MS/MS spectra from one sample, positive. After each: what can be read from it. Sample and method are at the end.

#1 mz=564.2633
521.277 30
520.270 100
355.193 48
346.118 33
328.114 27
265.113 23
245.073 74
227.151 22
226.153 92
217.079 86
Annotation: Formula: undetermined. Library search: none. Observed at 215 s.

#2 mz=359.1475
245.180 3
203.019 4
150.061 13
149.059 100 C9H9O2+
135.112 3
130.997 3
123.049 3
106.038 4
105.033 79 C7H5O+ benzoyl
99.078 3
Annotation: [M+H]+ of C20H22O6, probably Triethylene glycol dibenzoate, O=C(OCCOCCOCCOC(=O)c1ccccc1)c1ccccc1. Observed at 383 s.
Chance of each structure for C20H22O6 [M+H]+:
  Triethylene glycol dibenzoate, O=C(OCCOCCOCCOC(=O)c1ccccc1)c1ccccc1 0.88
  something else 0.12

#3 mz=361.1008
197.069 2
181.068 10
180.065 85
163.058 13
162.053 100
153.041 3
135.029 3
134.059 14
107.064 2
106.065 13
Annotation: Tentative composition C17H17N2O7+. This ion alone may not settle the call. Observed at 227 s.

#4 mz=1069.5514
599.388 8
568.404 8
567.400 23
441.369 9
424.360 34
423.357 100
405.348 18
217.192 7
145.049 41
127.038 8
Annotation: Ion formula C54H85O21+; adduct and structure open. A better scan would help confirm this. Some main peaks are unassigned, so the spectrum may be mixed. Observed at 345 s.

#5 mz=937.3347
762.320 2
477.177 5
476.172 29
475.167 100
457.157 6
300.139 10
299.136 24 C17H19N2O3+
287.144 3
Annotation: [M+H]+ of C45H52N4O18; a weak lead is Bilirubin diglucuronide, C=CC1=C(C)C(=Cc2[nH]c(Cc3[nH]c(C=C4NC(=O)C(C)=C4C=C)c(C)c3CCC(=O)OC3OC(C(=O)O)C(O)C(O)C3O)c(CCC(=O)OC3OC(C(=O)O)C(O)C(O)C3O)c2C)NC1=O or something close to it. Class: Tetrapyrroles and derivatives. Observed at 302 s.
Chance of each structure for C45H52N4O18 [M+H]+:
  Bilirubin diglucuronide, C=CC1=C(C)C(=Cc2[nH]c(Cc3[nH]c(C=C4NC(=O)C(C)=C4C=C)c(C)c3CCC(=O)OC3OC(C(=O)O)C(O)C(O)C3O)c(CCC(=O)OC3OC(C(=O)O)C(O)C(O)C3O)c2C)NC1=O 0.30
  C=CC1=C(C)C(OC(=O)C2OC(O)C(O)C(O)C2O)=NC1=Cc1[nH]c(Cc2[nH]c(C=C3N=C(OC(=O)C4OC(O)C(O)C(O)C4O)C(C=C)=C3C)c(C)c2CCC(=O)O)c(CCC(=O)O)c1C 0.04
  something else 0.66

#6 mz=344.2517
298.036 5
249.120 11
231.170 19 C11H23N2O3+
199.176 14
185.166 12
171.078 5
154.146 5
120.080 14 C8H10N+
103.054 7 C8H7+
86.097 100 C5H12N+
Annotation: Ion C17H34N3O4+, likely [M+H]+ of C17H33N3O4; structure open. Class: Carboxylic acids and derivatives. Observed at 212 s.
Chance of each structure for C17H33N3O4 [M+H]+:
  Leu-Ile-Val, CCC(C)C(NC(=O)C(N)CC(C)C)C(=O)NC(C(=O)O)C(C)C 0.15
  Ile-Ile-Val, CCC(C)C(N)C(=O)NC(C(=O)NC(C(=O)O)C(C)C)C(C)CC 0.09
  Leu-Val-Ile, CCC(C)C(NC(=O)C(NC(=O)C(N)CC(C)C)C(C)C)C(=O)O 0.08
  Leu-Val-Leu, CC(C)CC(N)C(=O)NC(C(=O)NC(CC(C)C)C(=O)O)C(C)C 0.07
  something else 0.61

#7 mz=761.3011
477.179 6
476.173 9
475.167 39 C23H27N2O9+
301.143 3
300.144 24 C14H22NO6+
299.135 100 C14H21NO6+•
271.109 3
241.132 3
209.071 4
84.048 3
Annotation: [M+H]+ of C39H44N4O12; a weak lead is Bilirubin glucuronide, C=CC1=C(C)C(=Cc2[nH]c(Cc3[nH]c(C=C4NC(=O)C(C)=C4C=C)c(C)c3CCC(=O)O)c(CCC(=O)OC3OC(C(=O)O)C(O)C(O)C3O)c2C)NC1=O or something close to it. Class: Tetrapyrroles and derivatives. Observed at 346 s.
Chance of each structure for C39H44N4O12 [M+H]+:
  Bilirubin glucuronide, C=CC1=C(C)C(=Cc2[nH]c(Cc3[nH]c(C=C4NC(=O)C(C)=C4C=C)c(C)c3CCC(=O)O)c(CCC(=O)OC3OC(C(=O)O)C(O)C(O)C3O)c2C)NC1=O 0.23
  mono(glucosyluronic acid)bilirubin, C=CC1=C(C)C(=Cc2[nH]c(Cc3[nH]c(C=C4NC(=O)C(C)=C4C=C)c(C)c3CCC(=O)OC3OC(C(=O)O)C(O)C(O)C3O)c(CCC(=O)O)c2C)NC1=O 0.21
  C=CC1=C(C)C(=Cc2[nH]c(Cc3[nH]c(C=C4NC(=O)C(C)=C4C=C)c(C)c3CCC(=O)O)c(CCC(=O)OC3C(O)C(O)OC(C(=O)O)C3O)c2C)NC1=O 0.03
  C=CC1=C(C)C(=Cc2[nH]c(Cc3[nH]c(C=C4NC(=O)C(C)=C4C=C)c(C)c3CCC(=O)O)c(CCC(=O)OC3C(O)OC(C(=O)O)C(O)C3O)c2C)NC1=O 0.03
  something else 0.50

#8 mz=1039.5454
581.394 10
568.412 9
567.407 23
441.377 11
424.365 32
423.362 100 C30H47O+
405.353 20 C23H49O5+
203.178 8 C15H23+
145.050 44
127.040 8
Annotation: [M+H]+ of C53H82O20; probably 3-Rha(1-2)Ara(1-2)GluA-22-DDMP Soyasaponenol B (NMR), CC1=C(O)C(=O)CC(OC2CC(C)(C)CC3C4=CCC5C6(C)CCC(OC7OC(C(=O)O)C(O)C(O)C7OC7OCC(O)C(O)C7OC7OC(C)C(O)C(O)C7O)C(C)(CO)C6CCC5(C)C4(C)CCC23C)O1 or a near isomer. A better scan would help confirm this. Observed at 350 s.
Chance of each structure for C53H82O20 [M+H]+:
  3-Rha(1-2)Ara(1-2)GluA-22-DDMP Soyasaponenol B (NMR), CC1=C(O)C(=O)CC(OC2CC(C)(C)CC3C4=CCC5C6(C)CCC(OC7OC(C(=O)O)C(O)C(O)C7OC7OCC(O)C(O)C7OC7OC(C)C(O)C(O)C7O)C(C)(CO)C6CCC5(C)C4(C)CCC23C)O1 0.72
  something else 0.28

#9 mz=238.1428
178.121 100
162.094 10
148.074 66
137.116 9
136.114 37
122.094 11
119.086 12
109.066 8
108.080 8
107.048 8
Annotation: Ion formula C13H20NO3+; adduct and structure open. A better scan would help confirm this. Some main peaks are unassigned, so the spectrum may be mixed. Observed at 309 s.

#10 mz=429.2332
249.056 6
216.141 13
215.138 100 C10H19N2O3+
207.038 5
206.124 8
187.112 8 C13H15O+
185.090 17
177.058 7
169.074 6
84.074 5
Annotation: Ion C19H33N4O7+, likely [M+H]+ of C19H32N4O7; structure open. A better scan would help confirm this. Observed at 172 s.
Chance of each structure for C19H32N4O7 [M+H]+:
  CC(C)C(N)C(=O)NC(CC(=O)O)C(=O)N1CCCC1C(=O)NC(C(=O)O)C(C)C (in silico) 0.10
  something else 0.90

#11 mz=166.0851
120.081 25 C8H10N+ loss of CH2O2
119.070 3
118.065 3
104.058 12
103.054 100 C8H7+ loss of CH5NO2
102.047 5
93.068 4
92.057 4
91.055 17 C7H7+ loss of C2H5NO2
77.040 9
Annotation: Tentatively Phenylalanine, NC(Cc1ccccc1)C(=O)O (C9H11NO2, [M+H]+). Observed at 58 s.
Chance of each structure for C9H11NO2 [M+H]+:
  Phenylalanine, NC(Cc1ccccc1)C(=O)O 0.68
  something else 0.32

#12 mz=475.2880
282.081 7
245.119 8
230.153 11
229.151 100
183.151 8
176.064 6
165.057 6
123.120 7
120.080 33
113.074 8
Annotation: Tentative composition C25H39N4O5+. Some main peaks are unassigned, so the spectrum may be mixed. Observed at 238 s.

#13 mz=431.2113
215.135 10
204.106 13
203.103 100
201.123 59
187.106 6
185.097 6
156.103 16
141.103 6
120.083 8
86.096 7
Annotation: Tentative composition C18H31N4O8+. The call may need more than this one scan. Observed at 169 s.

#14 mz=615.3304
388.230 31 C19H34NO7+
387.220 92
298.177 27
280.160 22 C9H22N5O5+
203.138 25 C9H19N2O3+
201.120 100
185.090 85 C6H11N5O2+•
183.115 22 C14H15+
167.079 67 C6H9N5O+•
157.093 22
Annotation: Ion C27H47N6O10+, likely [M+H]+ of C27H46N6O10; structure open. Class: Polypeptides. Observed at 208 s.

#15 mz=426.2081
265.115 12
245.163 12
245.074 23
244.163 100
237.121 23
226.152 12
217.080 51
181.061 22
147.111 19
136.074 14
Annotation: Formula: undetermined. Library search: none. Observed at 177 s.

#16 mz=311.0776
230.082 20
173.055 28 C6H9N2O4+
157.081 12
156.076 100 C6H10N3O2+
156.006 13
154.058 33
141.052 23 C5H7N3O2+•
110.061 16
108.043 90 C6H6NO+
92.050 69 C6H6N+
Annotation: [M+H]+ of C12H14N4O4S, probably Sulfadimethoxine, COc1cc(NS(=O)(=O)c2ccc(N)cc2)nc(OC)n1. Class: Benzene and substituted derivatives. Observed at 260 s.
Chance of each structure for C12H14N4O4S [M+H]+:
  Sulfadimethoxine, COc1cc(NS(=O)(=O)c2ccc(N)cc2)nc(OC)n1 0.73
  sulphamoprine, COc1cc(OC)nc(NS(=O)(=O)c2ccc(N)cc2)n1 0.09
  Sulfadoxine, COc1ncnc(NS(=O)(=O)c2ccc(N)cc2)c1OC 0.05
  something else 0.13

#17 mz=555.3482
358.279 28
357.279 100 C24H37O2+
275.197 25
243.204 9
201.162 12 C15H21+
193.122 10 C12H17O2+
175.143 15
149.133 10
145.099 9
133.101 9 C10H13+
Annotation: Ion C30H51O9+, likely [M+H]+ of C30H50O9; structure open. Class: Steroids and steroid derivatives. A better scan would help confirm this. Observed at 325 s.
Chance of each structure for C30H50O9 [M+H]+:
  CC(CCC(=O)O)C1CCC2C3CC(OC4OC(CO)C(O)C(O)C4O)C4CC(O)CCC4(C)C3CCC12C 0.13
  CC(CCC(=O)O)C1CCC2C3CCC4CC(OC5OC(CO)C(O)C(O)C5O)CCC4(C)C3CC(O)C12C 0.08
  chenodeoxycholic acid-3-O-glucoside, CC(CCC(=O)O)C1CCC2C3C(O)CC4CC(OC5OC(CO)C(O)C(O)C5O)CCC4(C)C3CCC12C 0.06
  something else 0.73

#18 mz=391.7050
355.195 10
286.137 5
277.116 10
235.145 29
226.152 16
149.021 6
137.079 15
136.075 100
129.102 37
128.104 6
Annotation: Small ions: 136.075 C8H10NO+, 129.102 C6H13N2O+. Commonly read as 136.075 (tyrosine immonium), though other structures fit. Formula: undetermined. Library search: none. Observed at 196 s.

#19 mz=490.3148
373.255 22
372.251 100 C23H34NO3+
355.244 11
354.244 41
260.127 9 C15H18NO3+
243.119 7
242.119 19
166.052 9
150.054 7 C8H8NO2+
136.039 7 C7H6NO2+
Annotation: Tentative composition C28H44NO6+. A better scan would help confirm this. Observed at 382 s.

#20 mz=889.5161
589.375 17
588.363 29
560.380 22
489.301 41
475.287 15
465.209 29
426.311 14
425.307 51
326.240 33 C12H32N5O5+
302.148 100 C16H20N3O3+
Annotation: [M+H]+ of C47H68N8O9; a weak lead is CC(C)CC(N)C(=O)NC(CC(C)C)C(=O)NC(C(=O)NC(C(=O)NC(Cc1ccc(O)cc1)C(=O)N1CCCC1C(=O)NC(Cc1c[nH]c2ccccc12)C(=O)O)C(C)C)C(C)C or something close to it. Class: Polypeptides. Observed at 280 s.
Chance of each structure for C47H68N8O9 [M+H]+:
  CC(C)CC(N)C(=O)NC(CC(C)C)C(=O)NC(C(=O)NC(C(=O)NC(Cc1ccc(O)cc1)C(=O)N1CCCC1C(=O)NC(Cc1c[nH]c2ccccc12)C(=O)O)C(C)C)C(C)C 0.62
  something else 0.38

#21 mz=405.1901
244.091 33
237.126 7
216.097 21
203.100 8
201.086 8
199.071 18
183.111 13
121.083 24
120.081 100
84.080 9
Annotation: Small ions: 120.081 C8H10N+, 84.080 C5H10N+. Commonly read as 120.081 (phenylalanine immonium), though other structures fit. Formula: undetermined. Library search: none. Observed at 205 s.

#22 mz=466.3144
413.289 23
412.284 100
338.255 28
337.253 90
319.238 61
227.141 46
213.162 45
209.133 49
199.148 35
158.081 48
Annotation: Ion formula C26H44NO6+; adduct and structure open. This ion alone may not settle the call. Observed at 301 s.

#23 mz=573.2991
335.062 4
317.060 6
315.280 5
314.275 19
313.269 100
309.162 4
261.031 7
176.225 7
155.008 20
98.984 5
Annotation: Tentative composition C25H50O12P+. A better scan would help confirm this. Some main peaks are unassigned, so the spectrum may be mixed. Observed at 390 s.

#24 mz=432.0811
432.081 10 C22H14N3O7+ (precursor)
414.072 19
396.060 9
389.089 11
388.093 40
371.087 26
370.082 100 C21H12N3O4+ loss of CH2O3
342.092 29
327.091 10
326.092 28 C20H12N3O2+
Annotation: Ion C22H14N3O7+, likely [M+H]+ of C22H13N3O7; structure open. A better scan would help confirm this. Observed at 249 s.

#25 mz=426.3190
356.263 28
355.262 100 C24H35O2+ loss of H9NO3
255.205 7
245.153 13
213.163 15 C16H21+
199.147 6 C15H19+
185.131 9 C14H17+
147.114 9
145.100 7 C11H13+
107.084 8
Annotation: [M+NH4]+ of C24H40O5; probably cholic acid, CC(CCC(=O)O)C1CCC2C3C(O)CC4CC(O)CCC4(C)C3CC(O)C12C or a near isomer. Class: Steroids and steroid derivatives. A better scan would help confirm this. Observed at 327 s.
Chance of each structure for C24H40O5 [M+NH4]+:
  cholic acid, CC(CCC(=O)O)C1CCC2C3C(O)CC4CC(O)CCC4(C)C3CC(O)C12C 0.20
  avicholic acid, CC(CCC(=O)O)C1C(O)CC2C3C(O)CC4CC(O)CCC4(C)C3CCC21C 0.06
  1beta,3alpha,7alpha-Trihydroxy-5beta-cholan-24-oic Acid, CC(CCC(=O)O)C1CCC2C3C(O)CC4CC(O)CC(O)C4(C)C3CCC12C 0.06
  CC(C(=O)O)C(C)C1CCC2C3C(O)CC4CC(O)CCC4(C)C3CC(O)C12C 0.04
  something else 0.64

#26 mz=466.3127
349.255 20
348.252 100 C21H34NO3+
331.246 9
330.240 52 C21H32NO2+
193.086 2
148.034 3
136.040 4
Annotation: Ion C26H44NO6+, likely [M+H]+ of C26H43NO6; structure open. Class: Benzene and substituted derivatives. Observed at 392 s.

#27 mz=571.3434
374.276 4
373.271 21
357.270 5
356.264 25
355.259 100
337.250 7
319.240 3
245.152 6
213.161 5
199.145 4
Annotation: Ion formula C30H51O10+; adduct and structure open. Some main peaks are unassigned, so the spectrum may be mixed. Observed at 300 s.

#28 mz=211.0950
150.062 4
149.062 21
130.065 6
123.042 5
106.036 10
105.034 100 C7H5O+ benzoyl
95.050 4
77.039 17 C6H5+ phenyl
Annotation: [M+H]+ of C11H14O4, probably 2-(2-Hydroxyethoxy)ethyl benzoate, O=C(OCCOCCO)c1ccccc1. Class: Benzene and substituted derivatives. A better scan would help confirm this. Observed at 244 s.
Chance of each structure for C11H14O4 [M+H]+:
  2-(2-Hydroxyethoxy)ethyl benzoate, O=C(OCCOCCO)c1ccccc1 0.71
  something else 0.29

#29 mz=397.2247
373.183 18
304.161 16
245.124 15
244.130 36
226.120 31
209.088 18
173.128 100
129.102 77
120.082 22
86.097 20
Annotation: Small ions: 173.128 C8H17N2O2+, 129.102 C6H13N2O+. Formula: undetermined. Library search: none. Observed at 219 s.

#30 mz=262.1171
170.058 21
159.091 58 C10H11N2+
144.081 54 C10H10N+
143.072 18 C10H9N+•
142.064 34 C10H8N+
132.080 100 C9H10N+
130.064 35 C9H8N+
120.082 41
117.060 50
115.054 48 C9H7+
Annotation: [M+H]+ of C13H15N3O3; probably Trp-gly, NC(Cc1c[nH]c2ccccc12)C(=O)NCC(=O)O or a near isomer. Class: Carboxylic acids and derivatives. Observed at 170 s.
Chance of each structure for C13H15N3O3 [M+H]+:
  Trp-gly, NC(Cc1c[nH]c2ccccc12)C(=O)NCC(=O)O 0.85
  something else 0.15

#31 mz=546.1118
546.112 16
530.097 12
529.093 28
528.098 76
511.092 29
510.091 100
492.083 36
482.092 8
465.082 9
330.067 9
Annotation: Tentative composition C27H20N3O10+. Observed at 321 s.

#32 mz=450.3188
414.300 82
339.266 100 C24H35O+
321.258 91
215.180 42
213.163 63 C16H21+
201.162 80 C15H21+
159.116 52 C12H15+
158.080 47 C7H12NO3+
147.116 46 C11H15+
135.117 47 C10H15+
Annotation: [M+H]+ of C26H43NO5, probably Glycoursodeoxycholic acid, CC(CCC(=O)NCC(=O)O)C1CCC2C3C(O)CC4CC(O)CCC4(C)C3CCC12C. Class: Steroids and steroid derivatives. Observed at 333 s.
Chance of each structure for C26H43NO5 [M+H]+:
  Glycoursodeoxycholic acid, CC(CCC(=O)NCC(=O)O)C1CCC2C3C(O)CC4CC(O)CCC4(C)C3CCC12C 0.81
  glycodeoxycholic acid, CC(CCC(=O)NCC(=O)O)C1CCC2C3CCC4CC(O)CCC4(C)C3CC(O)C12C 0.03
  something else 0.16

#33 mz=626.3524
415.301 17
414.296 100 C26H40NO3+
340.268 14
339.268 20 C24H35O+
321.254 19
215.180 14
201.165 22
189.164 16
175.144 15
161.131 13 C12H17+
Annotation: Ion C32H52NO11+, likely [M+H]+ of C32H51NO11; structure open. Class: Steroids and steroid derivatives. A better scan would help confirm this. Observed at 301 s.
Chance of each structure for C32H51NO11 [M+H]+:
  Glycochenodeoxycholic acid 3-glucuronide, CC(CCC(=O)NCC(=O)O)C1CCC2C3C(O)CC4CC(OC5OC(C(=O)O)C(O)C(O)C5O)CCC4(C)C3CCC12C 0.19
  CC(CCC(=O)NCC(=O)O)C1CCC2C3CCC4CC(OC5OC(C(=O)O)C(O)C(O)C5O)CCC4(C)C3CC(O)C12C (in silico) 0.11
  something else 0.70

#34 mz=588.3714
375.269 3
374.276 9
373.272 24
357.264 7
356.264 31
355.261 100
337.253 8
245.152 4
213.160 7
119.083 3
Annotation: Tentative composition C30H54NO10+. This ion alone may not settle the call. Some main peaks are unassigned, so the spectrum may be mixed. Observed at 301 s.

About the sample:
The study covers: Homo sapiens, Bacteria
Acquired on: Orbitrap Fusion
Preparation in this study: Fecal samples; TMT MS3 quantitative proteomics on Orbitrap Fusion; metabolomics by LC-MS/MS on Bruker Maxis qTOF.
Project: UC Severity Multiomics MSV000082094
Tags: Ulcerative Colitis, Metaproteomics, Quantitative Proteomics
